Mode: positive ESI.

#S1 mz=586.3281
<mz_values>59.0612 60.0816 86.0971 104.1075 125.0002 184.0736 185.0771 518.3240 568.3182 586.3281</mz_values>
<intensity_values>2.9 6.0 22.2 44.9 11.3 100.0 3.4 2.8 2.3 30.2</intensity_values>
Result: Low-mass fragments fit 104.1075 C5H14NO+, 86.0971 C5H12N+, 60.0816 C3H10N+. RT 158 s.

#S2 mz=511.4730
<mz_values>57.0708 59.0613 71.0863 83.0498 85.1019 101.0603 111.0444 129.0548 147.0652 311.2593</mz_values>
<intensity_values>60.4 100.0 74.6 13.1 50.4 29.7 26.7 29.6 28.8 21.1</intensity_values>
<annotation>"C4H9+" "" "C5H11+" "C5H7O+" "C6H13+" "C5H9O2+" "C6H7O2+" "C6H9O3+" "C6H11O4+" "C19H35O3+"</annotation>
Result: Composition C32H63O4+; not identified further. Class: Fatty Acyls. RT 153 s.

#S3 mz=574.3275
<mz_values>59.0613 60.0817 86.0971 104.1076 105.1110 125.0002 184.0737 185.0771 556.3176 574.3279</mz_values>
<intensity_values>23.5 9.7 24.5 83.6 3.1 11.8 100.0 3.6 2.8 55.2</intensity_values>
<annotation>"" "C3H10N+" "C5H12N+" "C5H14NO+" "" "" "" "" "" "C26H54ClNO8P+ precursor"</annotation>
Result: Ion formula probably C26H54ClNO8P+. A better scan would help confirm this. RT 156 s.
Structure candidates for C26H54ClNO8P [M]+, most likely first: CCCCCCCCC(O)C(Cl)CCCCCCCC(=O)OC(CO)CO[P+]([O-])(O)OCC[N+](C)(C)C (0.12); other (0.88)

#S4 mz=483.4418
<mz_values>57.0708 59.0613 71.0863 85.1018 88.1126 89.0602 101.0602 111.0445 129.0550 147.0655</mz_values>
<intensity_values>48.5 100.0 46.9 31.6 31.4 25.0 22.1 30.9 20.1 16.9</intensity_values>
<annotation>"C4H9+" "" "C5H11+" "C6H13+" "" "" "C5H9O2+" "C6H7O2+" "C6H9O3+" "C6H11O4+"</annotation>
Result: Ion C30H59O4+, likely [M+H]+ of C30H58O4; structure open. Class: Fatty Acyls. A better scan would help confirm this. RT 158 s.

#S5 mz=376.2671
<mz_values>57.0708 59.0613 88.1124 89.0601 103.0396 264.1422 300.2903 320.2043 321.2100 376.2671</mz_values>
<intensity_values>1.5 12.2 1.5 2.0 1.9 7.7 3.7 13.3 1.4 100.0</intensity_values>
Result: Composition C17H39NNaO6+; not identified further. Another ion of the same compound would help confirm this. RT 153 s.

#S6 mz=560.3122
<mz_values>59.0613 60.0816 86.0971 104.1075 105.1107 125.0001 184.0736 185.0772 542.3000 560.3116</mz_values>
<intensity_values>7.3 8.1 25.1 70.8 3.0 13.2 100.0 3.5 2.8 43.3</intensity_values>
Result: Low-mass fragments fit 104.1075 C5H14NO+, 86.0971 C5H12N+, 60.0816 C3H10N+, 59.0613 C2H7N2+. RT 154 s.

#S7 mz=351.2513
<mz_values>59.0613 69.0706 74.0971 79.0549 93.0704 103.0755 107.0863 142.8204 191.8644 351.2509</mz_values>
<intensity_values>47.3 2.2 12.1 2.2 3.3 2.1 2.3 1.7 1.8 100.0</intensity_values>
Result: Low-mass fragments fit 93.0704 C7H9+, 74.0971 C4H12N+, 59.0613 C2H7N2+. RT 155 s.

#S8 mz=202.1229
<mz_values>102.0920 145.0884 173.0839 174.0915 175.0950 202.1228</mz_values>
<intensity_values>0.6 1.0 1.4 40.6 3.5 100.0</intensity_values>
<annotation>"" "" "" "C11H12NO+ (loss of C2H4)" "" "C13H16NO+ precursor"</annotation>
Result: Tentatively 6-ethoxy-2,4-dimethylquinoline, CCOc1ccc2nc(C)cc(C)c2c1 (C13H15NO, [M+H]+). Class: Quinolines and derivatives. RT 157 s.
Structure candidates for C13H15NO [M+H]+, most likely first: 6-ethoxy-2,4-dimethylquinoline, CCOc1ccc2nc(C)cc(C)c2c1 (0.67); other (0.33)

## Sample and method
Organism or sample type: Homo sapiens
Mass spectrometer: Q-Exactive
Preparation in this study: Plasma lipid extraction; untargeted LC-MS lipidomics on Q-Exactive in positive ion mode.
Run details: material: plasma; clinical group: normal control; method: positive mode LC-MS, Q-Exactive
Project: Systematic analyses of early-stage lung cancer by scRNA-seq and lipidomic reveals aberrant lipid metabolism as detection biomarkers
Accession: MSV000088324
